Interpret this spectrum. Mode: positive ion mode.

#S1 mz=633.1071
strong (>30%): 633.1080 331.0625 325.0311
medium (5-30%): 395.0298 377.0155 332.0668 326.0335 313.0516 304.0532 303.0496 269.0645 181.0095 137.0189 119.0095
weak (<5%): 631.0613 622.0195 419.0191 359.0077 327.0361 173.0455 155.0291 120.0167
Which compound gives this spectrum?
Ion C26H26NaO17+, likely [M+Na]+ of C26H26O17; structure open. It comes off at 3.7 min.
Assigned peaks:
  m/z 269.0645 C10H14NaO7+
  m/z 303.0496 C13H12NaO7+
  m/z 331.0625 C20H11O5+
  m/z 377.0155 C16H9O11+
  m/z 395.0298 C7H16NaO17+
  m/z 633.1080 C26H26NaO17+ (precursor)
Possible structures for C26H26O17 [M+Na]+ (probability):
  O=C(O)C1OC(Oc2c(-c3ccc(O)c(O)c3)oc3cc(O)cc(O)c3c2=O)C(OC2OCC(O)(CO)C2O)C(O)C1O, p=0.11
  O=C(O)C1OC(Oc2c(-c3ccc(O)c(O)c3)oc3cc(O)cc(O)c3c2=O)C(OC2OCC(O)C(O)C2O)C(O)C1O, p=0.04
  O=C(O)C1OC(OCC2OC(Oc3c(-c4ccc(O)c(O)c4)oc4cc(O)cc(O)c4c3=O)C(O)C2O)C(O)C(O)C1O (in silico), p=0.03
  none of these, p=0.82

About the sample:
Source given for the study: food metagenome
Acquired on: maXis
Study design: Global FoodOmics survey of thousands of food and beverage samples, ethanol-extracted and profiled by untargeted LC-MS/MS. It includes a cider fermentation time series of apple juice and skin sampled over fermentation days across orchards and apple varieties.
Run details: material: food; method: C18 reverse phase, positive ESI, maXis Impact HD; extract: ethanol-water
Title: GFOP - Food - Plate1-26;28
Keywords: Food, Global FoodOmics, GFOP, Beverage
